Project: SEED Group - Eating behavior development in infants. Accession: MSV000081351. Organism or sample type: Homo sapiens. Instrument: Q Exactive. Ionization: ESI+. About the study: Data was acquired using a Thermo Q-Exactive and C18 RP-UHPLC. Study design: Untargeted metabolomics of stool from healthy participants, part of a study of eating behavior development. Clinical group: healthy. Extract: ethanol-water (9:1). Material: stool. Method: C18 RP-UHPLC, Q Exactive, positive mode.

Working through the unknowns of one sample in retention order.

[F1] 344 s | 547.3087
m/z 81.070:0.05 (C6H9+), 89.060:0.09 (C4H9O2+), 91.054:0.03 (C7H7+), 93.070:0.04 (C7H9+), 95.086:0.06 (C7H11+), 105.070:0.03 (C8H9+), 107.086:0.03 (C8H11+), 119.086:0.08 (C9H11+), 121.101:0.03 (C9H13+), 131.086:0.03 (C10H11+), 133.086:0.04, 133.101:0.07, 145.101:0.05 (C11H13+), 147.117:0.04 (C11H15+), 159.117:0.03 (C12H15+), 173.132:0.03 (C13H17+), 189.164:0.03 (C14H21+), 213.164:0.03 (C16H21+), 231.174:0.13 (C16H23O+), 291.195:0.04 (C18H27O3+), 351.217:0.10, 547.307:1.00 (precursor)
-> Likely formula C25H48O11 ([M+Na]+, ion C25H48NaO11+). Another ion of the same compound would help confirm this. Estimated probability 0.90.

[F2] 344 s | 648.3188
m/z 79.054:0.14 (C6H7+), 81.070:0.18 (C6H9+), 89.060:0.32 (C4H9O2+), 93.070:0.16 (C7H9+), 95.086:0.22 (C7H11+), 105.070:0.15 (C8H9+), 107.086:0.11 (C8H11+), 117.070:0.14 (C9H9+), 119.086:0.25 (C9H11+), 129.070:0.18 (C10H9+), 131.086:0.16 (C10H11+), 133.086:0.16, 133.101:0.13, 143.086:0.14 (C11H11+), 145.101:0.25 (C11H13+), 157.102:0.15 (C12H13+), 169.101:0.16 (C13H13+), 171.117:0.25 (C13H15+), 211.148:0.22 (C16H19+), 225.164:0.13 (C17H21+), 271.169:1.00 (C18H23O2+), 331.190:0.14 (C20H27O4+)
-> Ion formula probably C30H50NO14+. Estimated probability 0.59.

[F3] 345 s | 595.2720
m/z 67.055:0.22 (C5H7+), 79.054:0.21 (C6H7+), 81.070:0.34 (C6H9+), 87.044:0.25 (C4H7O2+), 89.060:0.94 (C4H9O2+), 91.054:0.21 (C7H7+), 93.070:0.31 (C7H9+), 95.086:0.28 (C7H11+), 107.085:0.24 (C8H11+), 119.086:0.25 (C9H11+), 131.086:0.24 (C10H11+), 133.086:0.46, 133.101:0.22, 145.101:0.33 (C11H13+), 159.117:0.27 (C12H15+), 199.133:0.39 (C11H19O3+), 321.242:0.25, 355.189:0.30 (C20H28NaO4+), 415.208:0.37 (C22H32NaO6+), 475.229:0.32 (C24H36NaO8+), 535.251:0.39 (C26H40NaO10+), 595.271:1.00 (precursor)
-> Ion formula probably C28H44NaO12+. Another ion of the same compound would help confirm this. Estimated probability 0.61.

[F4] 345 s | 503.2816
m/z 81.070:0.06 (C6H9+), 89.060:0.14 (C4H9O2+), 93.070:0.07 (C7H9+), 95.085:0.09 (C7H11+), 105.070:0.08 (C8H9+), 107.085:0.06 (C8H11+), 117.070:0.05 (C9H9+), 119.086:0.08 (C9H11+), 121.101:0.05 (C9H13+), 130.086:0.05, 131.086:0.08 (C10H11+), 133.086:0.08, 133.101:0.07, 145.101:0.10 (C11H13+), 147.117:0.07 (C11H15+), 159.117:0.06 (C12H15+), 187.148:0.20 (C14H19+), 229.159:0.06 (C16H21O+), 247.169:0.17 (C16H23O2+), 407.337:0.05, 433.194:0.04, 503.280:1.00 (precursor)
-> Likely formula C23H44O10 ([M+Na]+, ion C23H44NaO10+). Another ion of the same compound would help confirm this. Estimated probability 0.87.

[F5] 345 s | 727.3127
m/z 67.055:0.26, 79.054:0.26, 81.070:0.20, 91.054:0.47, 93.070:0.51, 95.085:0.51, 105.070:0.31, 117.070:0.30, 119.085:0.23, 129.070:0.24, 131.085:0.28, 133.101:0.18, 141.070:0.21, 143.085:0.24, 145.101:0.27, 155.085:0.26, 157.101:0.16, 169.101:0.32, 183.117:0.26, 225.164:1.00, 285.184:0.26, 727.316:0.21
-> Candidate ion formulas, none certain: C30H51N2O18+, score 0.74; C42H47O11+, score 0.15. Under C30H51N2O18+: main product ions: 285.184 C19H25O2+, 225.164 C17H21+, 183.117 C14H15+, 169.101 C13H13+, 157.101 C12H13+, 155.085 C12H11+, 145.101 C11H13+, 143.085 C11H11+, 141.070 C11H9+, 131.085 C10H11+, 129.070 C10H9+, 119.085 C9H11+, 117.070 C9H9+, 105.070 C8H9+, 95.085 C7H11+, 93.070 C7H9+, 91.054 C7H7+, 81.070 C6H9+, 79.054 C6H7+, 67.055 C5H7+.

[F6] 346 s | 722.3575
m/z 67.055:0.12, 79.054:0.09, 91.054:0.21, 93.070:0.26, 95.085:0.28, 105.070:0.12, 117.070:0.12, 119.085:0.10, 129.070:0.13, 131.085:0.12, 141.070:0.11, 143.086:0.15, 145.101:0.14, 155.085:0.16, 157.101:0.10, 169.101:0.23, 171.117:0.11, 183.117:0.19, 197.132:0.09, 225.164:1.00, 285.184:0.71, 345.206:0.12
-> Candidate ion formulas, none certain: C33H56NO16+, score 0.77. If right, neutral C33H52O16, [M+NH4]+. Under C33H56NO16+: assigned ions: 345.206 C21H29O4+, 285.184 C19H25O2+, 225.164 C17H21+, 197.132 C15H17+, 183.117 C14H15+, 171.117 C13H15+, 169.101 C13H13+, 157.101 C12H13+, 155.085 C12H11+, 145.101 C11H13+, 143.086 C11H11+, 141.070 C11H9+, 131.085 C10H11+, 129.070 C10H9+, 119.085 C9H11+, 117.070 C9H9+, 105.070 C8H9+, 95.085 C7H11+, 93.070 C7H9+, 91.054 C7H7+, 79.054 C6H7+, 67.055 C5H7+.

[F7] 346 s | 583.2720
m/z 81.070:0.28 (C6H9+), 87.044:0.28 (C4H7O2+), 91.054:0.32 (C7H7+), 93.070:0.35 (C7H9+), 95.085:0.33 (C7H11+), 105.070:0.36 (C8H9+), 107.085:0.30 (C8H11+), 117.070:0.33 (C9H9+), 119.085:0.40 (C9H11+), 121.101:0.27 (C9H13+), 131.085:0.48 (C10H11+), 133.101:0.28, 145.101:0.65 (C11H13+), 147.117:0.29 (C11H15+), 159.117:0.51 (C12H15+), 171.138:0.36 (C10H19O2+), 201.164:0.86 (C15H21+), 343.188:0.41 (C19H28NaO4+), 403.208:0.57 (C21H32NaO6+), 463.228:0.53 (C23H36NaO8+), 523.249:0.69 (C25H40NaO10+), 583.270:1.00 (precursor)
-> Likely formula C27H44O12 ([M+Na]+, ion C27H44NaO12+). Another ion of the same compound would help confirm this. Estimated probability 0.83.

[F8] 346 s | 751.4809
m/z 67.054:0.13 (C5H7+), 79.054:0.18 (C6H7+), 81.070:0.17 (C6H9+), 87.044:0.44 (C4H7O2+), 89.060:0.63 (C4H9O2+), 91.054:0.12 (C7H7+), 93.070:0.17 (C7H9+), 95.085:0.21 (C7H11+), 105.070:0.15 (C8H9+), 119.085:0.14 (C9H11+), 121.101:0.12 (C9H13+), 131.086:0.15 (C10H11+), 133.086:0.31, 133.101:0.11, 145.102:0.13 (C11H13+), 147.117:0.11 (C11H15+), 159.117:0.12 (C12H15+), 401.165:0.20 (C15H29O12+), 402.170:0.17, 419.178:0.13 (C15H31O13+), 679.462:0.56, 751.482:1.00 (precursor)
-> Likely formula C36H72O14 ([M+Na]+, ion C36H72NaO14+). Another ion of the same compound would help confirm this. Estimated probability 0.83.

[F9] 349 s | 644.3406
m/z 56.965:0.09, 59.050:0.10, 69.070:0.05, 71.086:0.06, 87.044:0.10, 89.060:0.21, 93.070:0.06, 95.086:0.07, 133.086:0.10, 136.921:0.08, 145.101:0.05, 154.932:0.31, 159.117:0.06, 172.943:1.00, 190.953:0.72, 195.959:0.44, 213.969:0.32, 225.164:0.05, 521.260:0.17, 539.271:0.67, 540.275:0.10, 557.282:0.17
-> By mass alone: 159.117 C12H15+, 145.101 C11H13+, 95.086 C7H11+, 93.070 C7H9+, 89.060 C4H9O2+, 87.044 C4H7O2+, 71.086 C5H11+, 69.070 C5H9+, 59.050 C3H7O+. Often a marker: 89.060 (polyethylene glycol unit); isomers are possible.

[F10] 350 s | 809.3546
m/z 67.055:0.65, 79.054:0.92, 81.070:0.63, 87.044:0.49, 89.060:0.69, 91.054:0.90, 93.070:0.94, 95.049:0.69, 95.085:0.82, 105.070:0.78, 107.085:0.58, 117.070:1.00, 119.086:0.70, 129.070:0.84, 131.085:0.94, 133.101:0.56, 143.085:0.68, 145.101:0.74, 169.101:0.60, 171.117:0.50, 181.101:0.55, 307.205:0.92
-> By mass alone: 171.117 C13H15+, 169.101 C13H13+, 145.101 C11H13+, 143.085 C11H11+, 131.085 C10H11+, 129.070 C10H9+, 119.086 C9H11+, 117.070 C9H9+, 107.085 C8H11+, 105.070 C8H9+, 95.085 C7H11+, 95.049 C6H7O+, 93.070 C7H9+, 91.054 C7H7+, 89.060 C4H9O2+, 87.044 C4H7O2+, 81.070 C6H9+, 79.054 C6H7+, 67.055 C5H7+. Often a marker: 91.054 (benzyl or tropylium), 89.060 (polyethylene glycol unit); isomers are possible.

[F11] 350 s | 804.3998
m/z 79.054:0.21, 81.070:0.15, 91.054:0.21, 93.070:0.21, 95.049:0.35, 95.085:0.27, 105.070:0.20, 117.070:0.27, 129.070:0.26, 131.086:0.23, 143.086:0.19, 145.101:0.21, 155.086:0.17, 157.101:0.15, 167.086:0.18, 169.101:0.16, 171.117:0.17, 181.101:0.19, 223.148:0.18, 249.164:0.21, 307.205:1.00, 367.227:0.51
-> By mass alone: 171.117 C13H15+, 169.101 C13H13+, 157.101 C12H13+, 155.086 C12H11+, 145.101 C11H13+, 143.086 C11H11+, 131.086 C10H11+, 129.070 C10H9+, 117.070 C9H9+, 105.070 C8H9+, 95.085 C7H11+, 95.049 C6H7O+, 93.070 C7H9+, 91.054 C7H7+, 81.070 C6H9+, 79.054 C6H7+. Often a marker: 91.054 (benzyl or tropylium); isomers are possible.

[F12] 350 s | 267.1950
m/z 67.055:0.46 (C5H7+), 69.070:0.21 (C5H9+), 71.049:0.27 (C4H7O+), 79.054:0.16 (C6H7+), 81.070:0.69 (C6H9+), 93.070:0.36 (C7H9+), 95.086:0.52 (C7H11+), 105.070:0.20 (C8H9+), 107.086:0.38 (C8H11+), 109.101:0.26 (C8H13+), 119.086:0.20 (C9H11+), 121.101:0.31 (C9H13+), 123.117:0.20 (C9H15+), 133.101:0.31, 147.117:0.22 (C11H15+), 149.133:0.32 (C11H17+), 163.148:0.18 (C12H19+), 189.164:0.25 (C14H21+), 207.174:0.25 (C14H23O+), 227.119:0.18, 236.124:0.57, 245.130:1.00
-> Likely formula C16H26O3 ([M+H]+, ion C16H27O3+). Estimated probability 0.80.

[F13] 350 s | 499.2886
m/z 67.055:0.51 (C5H7+), 81.070:0.83 (C6H9+), 85.065:0.39 (C5H9O+), 91.054:0.36 (C7H7+), 93.070:0.55 (C7H9+), 95.086:1.00 (C7H11+), 105.070:0.50 (C8H9+), 107.085:0.52 (C8H11+), 109.101:0.51 (C8H13+), 119.085:0.67 (C9H11+), 121.101:0.46 (C9H13+), 131.085:0.50 (C10H11+), 133.101:0.69, 145.101:0.69 (C11H13+), 147.117:0.48 (C11H15+), 159.117:0.52 (C12H15+), 173.132:0.34 (C13H17+), 185.133:0.54 (C14H17+), 201.164:0.88 (C15H21+), 241.195:0.45 (C18H25+), 259.205:0.36 (C18H27O+), 499.296:0.37 (precursor)
-> Ion formula probably C26H43O9+. Estimated probability 0.59.

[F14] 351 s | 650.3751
m/z 81.070:0.67 (C6H9+), 85.065:0.41 (C5H9O+), 87.044:0.47 (C4H7O2+), 89.060:1.00 (C4H9O2+), 93.070:0.51 (C7H9+), 95.086:0.67 (C7H11+), 105.070:0.41 (C8H9+), 107.086:0.41 (C8H11+), 119.086:0.48 (C9H11+), 121.101:0.50 (C9H13+), 131.086:0.49 (C10H11+), 133.086:0.47, 133.101:0.48, 145.101:0.47 (C11H13+), 147.117:0.42 (C11H15+), 157.101:0.35 (C12H13+), 159.117:0.35 (C12H15+), 171.117:0.35 (C13H15+), 173.132:0.35 (C13H17+), 213.164:0.86 (C16H21+), 255.211:0.51 (C19H27+), 273.221:0.47 (C19H29O+)
-> Ion formula probably C31H56NO13+. Estimated probability 0.63.

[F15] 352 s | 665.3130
m/z 81.070:0.40 (C6H9+), 89.060:0.38 (C4H9O2+), 91.054:0.37 (C7H7+), 93.070:0.38 (C7H9+), 95.085:0.31 (C7H11+), 105.070:0.38 (C8H9+), 117.070:0.34 (C9H9+), 119.085:0.48 (C9H11+), 131.085:0.49 (C10H11+), 133.101:0.35, 143.086:0.30 (C11H11+), 145.101:0.42 (C11H13+), 147.117:0.31 (C11H15+), 157.101:0.34 (C12H13+), 159.117:0.33 (C12H15+), 199.148:0.31 (C15H19+), 365.209:0.31 (C22H30NaO3+), 425.230:0.41 (C24H34NaO5+), 485.251:0.33 (C26H38NaO7+), 545.272:0.39, 605.293:0.49 (C30H46NaO11+), 665.315:1.00 (precursor)
-> Likely formula C32H50O13 ([M+Na]+, ion C32H50NaO13+). Another ion of the same compound would help confirm this. Estimated probability 0.88.

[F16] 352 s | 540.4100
m/z 57.034:1.00 (C3H5O+), 59.050:0.30 (C3H7O+), 69.070:0.02, 81.070:0.07 (C6H9+), 87.044:0.02, 89.060:0.03, 97.065:0.03, 99.080:0.22 (C6H11O+), 101.096:0.06 (C6H13O+), 115.075:0.19 (C6H11O2+), 117.091:0.09 (C6H13O2+), 157.122:0.49 (C9H17O2+), 175.133:0.04, 215.164:0.04 (C12H23O3+), 447.347:0.03
-> Likely formula C27H54O9 ([M+NH4]+, ion C27H58NO9+). Class: Organooxygen compounds. Estimated probability 0.89.
Ranked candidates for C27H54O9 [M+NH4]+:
- 19% C=CCOCC(C)OCC(C)OCC(C)OCC(C)OCC(C)OCC(C)OCC(C)OCC(C)O (in silico)
- 3% C=CCOC(C)COC(C)COC(C)COC(C)COC(C)COC(C)COC(C)COC(C)CO (in silico)
- 78% something else

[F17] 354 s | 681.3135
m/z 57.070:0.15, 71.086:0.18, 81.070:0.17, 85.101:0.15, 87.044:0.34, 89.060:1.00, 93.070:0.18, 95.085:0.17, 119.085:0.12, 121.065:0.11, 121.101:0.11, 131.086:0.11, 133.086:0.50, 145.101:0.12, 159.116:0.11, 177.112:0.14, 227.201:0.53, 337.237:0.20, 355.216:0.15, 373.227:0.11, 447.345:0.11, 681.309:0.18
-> By mass alone: 159.116 C12H15+, 145.101 C11H13+, 131.086 C10H11+, 121.101 C9H13+, 121.065 C8H9O+, 119.085 C9H11+, 95.085 C7H11+, 93.070 C7H9+, 89.060 C4H9O2+, 87.044 C4H7O2+, 85.101 C6H13+, 81.070 C6H9+, 71.086 C5H11+, 57.070 C4H9+. Often a marker: 89.060 (polyethylene glycol unit); isomers are possible.

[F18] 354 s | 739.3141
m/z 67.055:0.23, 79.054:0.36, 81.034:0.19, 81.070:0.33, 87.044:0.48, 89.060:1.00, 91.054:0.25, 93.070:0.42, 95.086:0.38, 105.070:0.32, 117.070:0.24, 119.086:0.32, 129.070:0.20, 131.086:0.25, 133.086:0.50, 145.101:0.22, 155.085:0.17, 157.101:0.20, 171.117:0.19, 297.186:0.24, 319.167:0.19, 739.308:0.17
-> By mass alone: 171.117 C13H15+, 157.101 C12H13+, 155.085 C12H11+, 145.101 C11H13+, 131.086 C10H11+, 129.070 C10H9+, 119.086 C9H11+, 117.070 C9H9+, 105.070 C8H9+, 95.086 C7H11+, 93.070 C7H9+, 91.054 C7H7+, 89.060 C4H9O2+, 87.044 C4H7O2+, 81.070 C6H9+, 81.034 C5H5O+, 79.054 C6H7+, 67.055 C5H7+. Often a marker: 91.054 (benzyl or tropylium), 89.060 (polyethylene glycol unit); isomers are possible. Candidate ion formulas, none certain: C29H56O19P+, score 0.41; C31H51N2O18+, score 0.40; C34H52NaO16+, score 0.12.

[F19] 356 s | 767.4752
m/z 57.070:0.01 (C4H9+), 67.055:0.01 (C5H7+), 71.086:0.02 (C5H11+), 79.055:0.01 (C6H7+), 81.034:0.01 (C5H5O+), 81.070:0.01 (C6H9+), 83.049:0.01 (C5H7O+), 87.044:0.03 (C4H7O2+), 89.060:0.14 (C4H9O2+), 91.054:0.01 (C7H7+), 93.070:0.01 (C7H9+), 95.085:0.01 (C7H11+), 121.065:0.01 (C8H9O+), 133.086:0.06, 144.078:0.01, 199.169:0.04 (C12H23O2+), 200.173:0.03, 201.176:0.01, 466.280:0.01, 560.484:0.01, 595.332:0.03 (C26H52NaO13+), 767.477:1.00 (precursor)
-> Tentatively CCCCCCCCCC(=O)OCCOCCOCCOCCOCCOCCOCCOCCOCCOCCOCCOCCOCCO (C36H72O15, [M+Na]+). Estimated probability 0.51.
Ranked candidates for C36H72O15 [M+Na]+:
- 51% CCCCCCCCCC(=O)OCCOCCOCCOCCOCCOCCOCCOCCOCCOCCOCCOCCOCCO
- 49% something else

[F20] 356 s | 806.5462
m/z 87.044:0.03, 89.060:0.23 (C4H9O2+), 133.086:0.12, 177.112:0.03, 199.169:1.00 (C12H23O2+), 200.173:0.05
-> [M+NH4]+ of C38H76O16, probably CCCCCCCCCC(=O)OCCOCCOCCOCCOCCOCCOCCOCCOCCOCCOCCOCCOCCOCCO. Class: Fatty Acyls. Estimated probability 0.73.
Ranked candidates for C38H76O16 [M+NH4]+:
- 73% CCCCCCCCCC(=O)OCCOCCOCCOCCOCCOCCOCCOCCOCCOCCOCCOCCOCCOCCO
- 27% something else

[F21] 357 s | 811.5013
m/z 57.070:0.21 (C4H9+), 67.054:0.13 (C5H7+), 71.086:0.20 (C5H11+), 79.054:0.23 (C6H7+), 81.070:0.17 (C6H9+), 85.101:0.12 (C6H13+), 87.044:0.19 (C4H7O2+), 89.060:1.00 (C4H9O2+), 91.054:0.18 (C7H7+), 93.070:0.26 (C7H9+), 95.085:0.25 (C7H11+), 105.070:0.17 (C8H9+), 117.070:0.14 (C9H9+), 119.086:0.20 (C9H11+), 121.101:0.12 (C9H13+), 129.070:0.12 (C10H9+), 131.086:0.17 (C10H11+), 133.086:0.47, 143.086:0.12 (C11H11+), 145.101:0.18 (C11H13+), 177.112:0.14 (C8H17O4+), 811.503:0.67 (precursor)
-> Tentatively CCCCCCCCCC(=O)OCCOCCOCCOCCOCCOCCOCCOCCOCCOCCOCCOCCOCCOCCO (C38H76O16, [M+Na]+). Class: Fatty Acyls. Another ion of the same compound would help confirm this. Estimated probability 0.68.

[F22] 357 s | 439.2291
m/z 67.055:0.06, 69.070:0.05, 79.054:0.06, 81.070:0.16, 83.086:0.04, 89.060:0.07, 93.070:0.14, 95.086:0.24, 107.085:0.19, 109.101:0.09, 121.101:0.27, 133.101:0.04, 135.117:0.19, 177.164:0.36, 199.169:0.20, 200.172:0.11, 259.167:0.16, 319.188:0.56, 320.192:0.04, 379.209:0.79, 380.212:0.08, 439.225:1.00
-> Mass differences fit C2H4O2 to 379.209, C6H12O6 to 259.167. By mass alone: 135.117 C10H15+, 121.101 C9H13+, 109.101 C8H13+, 107.085 C8H11+, 95.086 C7H11+, 93.070 C7H9+, 89.060 C4H9O2+, 81.070 C6H9+, 79.054 C6H7+, 69.070 C5H9+, 67.055 C5H7+. Candidate ion formulas, none certain: C21H36NaO8+, score 0.11.
